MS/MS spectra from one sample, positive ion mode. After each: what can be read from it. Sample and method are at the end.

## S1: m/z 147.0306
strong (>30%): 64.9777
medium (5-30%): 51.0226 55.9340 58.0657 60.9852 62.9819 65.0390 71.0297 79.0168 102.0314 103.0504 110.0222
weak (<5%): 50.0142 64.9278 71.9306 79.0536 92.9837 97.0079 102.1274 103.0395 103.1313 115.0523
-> Reads as inorganic or metal-containing ion. Estimated probability 0.80. Retention time: 7.8 min.

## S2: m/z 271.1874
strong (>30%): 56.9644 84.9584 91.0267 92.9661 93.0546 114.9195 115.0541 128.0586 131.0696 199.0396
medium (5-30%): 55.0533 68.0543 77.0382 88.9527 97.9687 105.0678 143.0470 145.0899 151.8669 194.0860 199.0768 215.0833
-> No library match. Formula: undetermined. By mass alone: 93.0546 C3H9O3+. Retention time: 7.5 min.

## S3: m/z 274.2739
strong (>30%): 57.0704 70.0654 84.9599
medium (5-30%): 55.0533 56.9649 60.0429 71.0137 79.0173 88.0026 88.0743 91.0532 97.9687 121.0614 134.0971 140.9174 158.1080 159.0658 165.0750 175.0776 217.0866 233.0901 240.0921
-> Ion formula C16H36NO2+; adduct and structure open. Some main peaks are unassigned, so the spectrum may be mixed. Retention time: 8.0 min.

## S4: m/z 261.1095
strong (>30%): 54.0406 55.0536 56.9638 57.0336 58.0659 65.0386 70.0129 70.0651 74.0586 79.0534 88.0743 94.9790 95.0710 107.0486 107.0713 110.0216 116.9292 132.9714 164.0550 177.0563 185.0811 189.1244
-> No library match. Formula: undetermined. By mass alone: 79.0534 C6H7+, 70.0651 C4H8N+, 65.0386 C5H5+, 57.0336 C3H5O+, 55.0536 C4H7+. Commonly read as 70.0651 (proline immonium), though other structures fit. Retention time: 6.8 min.

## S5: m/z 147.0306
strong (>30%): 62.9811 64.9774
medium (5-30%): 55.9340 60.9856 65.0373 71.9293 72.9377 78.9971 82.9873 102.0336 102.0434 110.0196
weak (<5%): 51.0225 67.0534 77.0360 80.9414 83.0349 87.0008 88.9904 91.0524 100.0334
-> Reads as inorganic or metal-containing ion. Estimated probability 0.80. Retention time: 7.0 min.

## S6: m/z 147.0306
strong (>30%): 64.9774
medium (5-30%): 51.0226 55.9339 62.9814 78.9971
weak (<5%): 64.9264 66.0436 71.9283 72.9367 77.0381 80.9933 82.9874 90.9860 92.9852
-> Reads as inorganic or metal-containing ion. Estimated probability 0.80. Retention time: 7.1 min.

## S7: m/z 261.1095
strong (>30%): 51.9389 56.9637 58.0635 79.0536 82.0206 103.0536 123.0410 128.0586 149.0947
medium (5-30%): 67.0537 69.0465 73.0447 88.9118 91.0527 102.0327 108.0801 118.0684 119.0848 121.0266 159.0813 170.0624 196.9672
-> Ion formula probably C13H18NaO4+. Some main peaks are unassigned, so the spectrum may be mixed. Retention time: 6.8 min.

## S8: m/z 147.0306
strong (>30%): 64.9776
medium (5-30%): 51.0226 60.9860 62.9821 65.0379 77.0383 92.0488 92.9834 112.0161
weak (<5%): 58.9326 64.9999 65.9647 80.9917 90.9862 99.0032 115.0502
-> Reads as inorganic or metal-containing ion. Estimated probability 0.80. Retention time: 8.0 min.

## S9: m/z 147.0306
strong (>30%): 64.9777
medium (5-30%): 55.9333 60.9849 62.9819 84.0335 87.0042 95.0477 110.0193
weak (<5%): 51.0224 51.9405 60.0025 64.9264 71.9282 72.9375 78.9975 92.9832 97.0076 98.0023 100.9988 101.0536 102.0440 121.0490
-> Reads as inorganic or metal-containing ion. Estimated probability 0.80. Retention time: 8.1 min.

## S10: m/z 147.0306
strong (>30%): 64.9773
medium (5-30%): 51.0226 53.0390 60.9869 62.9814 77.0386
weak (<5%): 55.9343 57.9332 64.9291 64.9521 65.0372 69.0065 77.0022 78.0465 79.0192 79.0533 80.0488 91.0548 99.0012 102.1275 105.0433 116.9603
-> Reads as inorganic or metal-containing ion. Estimated probability 0.80. Retention time: 7.7 min.

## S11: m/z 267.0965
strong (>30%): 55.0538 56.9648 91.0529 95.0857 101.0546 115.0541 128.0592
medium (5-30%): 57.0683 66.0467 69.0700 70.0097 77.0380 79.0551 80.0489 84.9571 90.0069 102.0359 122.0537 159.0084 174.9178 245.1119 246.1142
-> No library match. Formula: undetermined. By mass alone: 115.0541 C9H7+, 95.0857 C7H11+, 80.0489 C5H6N+, 77.0380 C6H5+, 69.0700 C5H9+, 55.0538 C4H7+. Retention time: 7.6 min.

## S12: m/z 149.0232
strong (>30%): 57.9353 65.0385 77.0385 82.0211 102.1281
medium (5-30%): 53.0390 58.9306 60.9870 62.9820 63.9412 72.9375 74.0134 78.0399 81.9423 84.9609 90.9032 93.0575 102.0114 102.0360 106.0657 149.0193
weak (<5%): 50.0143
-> Ion formula probably C8H5O3+. Some main peaks are unassigned, so the spectrum may be mixed. Retention time: 7.2 min.

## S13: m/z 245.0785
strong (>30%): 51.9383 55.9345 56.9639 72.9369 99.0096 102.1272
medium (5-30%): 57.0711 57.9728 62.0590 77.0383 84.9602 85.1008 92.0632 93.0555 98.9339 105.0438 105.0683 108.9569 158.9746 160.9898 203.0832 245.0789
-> Ion formula probably C12H14NaO4+. A better scan would help confirm this. Some main peaks are unassigned, so the spectrum may be mixed. Retention time: 8.3 min.

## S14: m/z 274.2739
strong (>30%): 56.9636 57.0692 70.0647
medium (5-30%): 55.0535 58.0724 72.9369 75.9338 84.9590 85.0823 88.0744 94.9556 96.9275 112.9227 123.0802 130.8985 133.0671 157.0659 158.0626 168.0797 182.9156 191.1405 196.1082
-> [M+H]+ of C16H35NO2; a weak lead is Lauryldiethanolamine, CCCCCCCCCCCCN(CCO)CCO or something close to it. Retention time: 8.0 min.

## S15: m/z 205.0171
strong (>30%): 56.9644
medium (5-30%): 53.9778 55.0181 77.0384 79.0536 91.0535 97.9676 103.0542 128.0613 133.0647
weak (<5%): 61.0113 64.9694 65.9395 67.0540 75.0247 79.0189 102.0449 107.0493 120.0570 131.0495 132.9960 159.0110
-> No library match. Formula: undetermined. By mass alone: 79.0536 C6H7+, 77.0384 C6H5+, 55.0181 C3H3O+. Retention time: 7.5 min.

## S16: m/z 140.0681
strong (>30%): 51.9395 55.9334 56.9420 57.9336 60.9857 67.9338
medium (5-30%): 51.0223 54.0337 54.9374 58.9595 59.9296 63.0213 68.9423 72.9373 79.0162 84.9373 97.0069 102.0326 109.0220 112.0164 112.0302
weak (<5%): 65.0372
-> Reads as inorganic or metal-containing ion. Estimated probability 0.80. Retention time: 7.2 min.

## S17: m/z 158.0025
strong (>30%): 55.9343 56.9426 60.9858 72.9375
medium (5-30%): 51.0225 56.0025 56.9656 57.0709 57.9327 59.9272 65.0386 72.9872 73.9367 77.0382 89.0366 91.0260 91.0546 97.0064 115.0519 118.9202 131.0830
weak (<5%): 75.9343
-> Reads as inorganic or metal-containing ion. Estimated probability 0.80. Retention time: 7.2 min.

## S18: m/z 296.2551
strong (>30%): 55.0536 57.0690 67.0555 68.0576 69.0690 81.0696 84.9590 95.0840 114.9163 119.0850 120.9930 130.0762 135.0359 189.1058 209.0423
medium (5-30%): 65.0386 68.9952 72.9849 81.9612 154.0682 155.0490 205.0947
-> Ion formula probably C16H35NNaO2+. Another ion of the same compound would help confirm this. Some main peaks are unassigned, so the spectrum may be mixed. Retention time: 7.9 min.

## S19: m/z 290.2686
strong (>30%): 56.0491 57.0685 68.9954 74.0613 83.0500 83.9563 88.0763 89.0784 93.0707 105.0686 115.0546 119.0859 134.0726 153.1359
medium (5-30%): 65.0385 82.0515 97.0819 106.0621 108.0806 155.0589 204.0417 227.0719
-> Ion formula probably C16H36NO3+. A better scan would help confirm this. Retention time: 8.1 min.

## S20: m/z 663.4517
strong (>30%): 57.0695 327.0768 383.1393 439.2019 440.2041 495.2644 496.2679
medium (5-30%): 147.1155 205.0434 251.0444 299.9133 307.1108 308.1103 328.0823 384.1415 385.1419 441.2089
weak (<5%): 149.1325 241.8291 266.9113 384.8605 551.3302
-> [M+H]+ of C42H63O4P; probably Tris(2,4-di-tert-butylphenyl)phosphate, CC(C)(C)c1ccc(OP(=O)(Oc2ccc(C(C)(C)C)cc2C(C)(C)C)Oc2ccc(C(C)(C)C)cc2C(C)(C)C)c(C(C)(C)C)c1 or a near isomer. Class: Organic phosphoric acids and derivatives. Estimated probability 0.75. Retention time: 7.0 min.
Candidates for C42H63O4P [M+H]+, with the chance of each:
- Tris(2,4-di-tert-butylphenyl)phosphate, CC(C)(C)c1ccc(OP(=O)(Oc2ccc(C(C)(C)C)cc2C(C)(C)C)Oc2ccc(C(C)(C)C)cc2C(C)(C)C)c(C(C)(C)C)c1 (0.40)
- tris(3,5-ditert-butylphenyl) phosphate, CC(C)(C)c1cc(OP(=O)(Oc2cc(C(C)(C)C)cc(C(C)(C)C)c2)Oc2cc(C(C)(C)C)cc(C(C)(C)C)c2)cc(C(C)(C)C)c1 (0.03)
- none of these (0.57)
Peak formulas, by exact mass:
- 57.0695: C4H9+
- 307.1108: C23H15O+
- 327.0768: C18H16O4P+
- 383.1393: C22H24O4P+
- 439.2019: C26H32O4P+
- 495.2644: C30H40O4P+

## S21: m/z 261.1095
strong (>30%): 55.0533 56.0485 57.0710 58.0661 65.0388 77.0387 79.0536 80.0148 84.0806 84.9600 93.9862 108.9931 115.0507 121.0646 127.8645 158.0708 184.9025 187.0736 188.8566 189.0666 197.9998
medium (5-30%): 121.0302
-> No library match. Formula: undetermined. Losses from the precursor: C6H10O4 to 115.0507. By mass alone: 158.0708 C9H8N3+, 121.0646 C8H9O+, 84.0806 C5H10N+, 79.0536 C6H7+, 77.0387 C6H5+, 65.0388 C5H5+. Commonly read as 84.0806 (lysine or pipecolate immonium), though other structures fit. Retention time: 6.8 min.

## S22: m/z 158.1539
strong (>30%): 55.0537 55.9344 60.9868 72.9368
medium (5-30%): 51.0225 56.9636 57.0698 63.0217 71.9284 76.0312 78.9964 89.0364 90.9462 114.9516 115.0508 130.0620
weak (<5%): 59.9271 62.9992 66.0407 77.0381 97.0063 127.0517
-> Ion formula probably C9H20NO+. A better scan would help confirm this. Some main peaks are unassigned, so the spectrum may be mixed. Retention time: 7.3 min.

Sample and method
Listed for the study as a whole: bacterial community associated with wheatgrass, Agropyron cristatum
MS platform: Agilent iFunnel 6550 Q-ToF LC/MS System
Preparation in this study: Agilent Eclipse C18 column (1.8 um, 2.1x50 mm), water/acetonitrile gradient with 0.1% formic acid, 2-98% in 18 min, 0.4 mL/min; Agilent 6550 Q-ToF, positive mode MS/MS.
Study design: Time-course study of the metabolic stability of control and wheatgrass-associated mixed microbial cultures.
Sample metadata: material: mixed microbial culture
Title: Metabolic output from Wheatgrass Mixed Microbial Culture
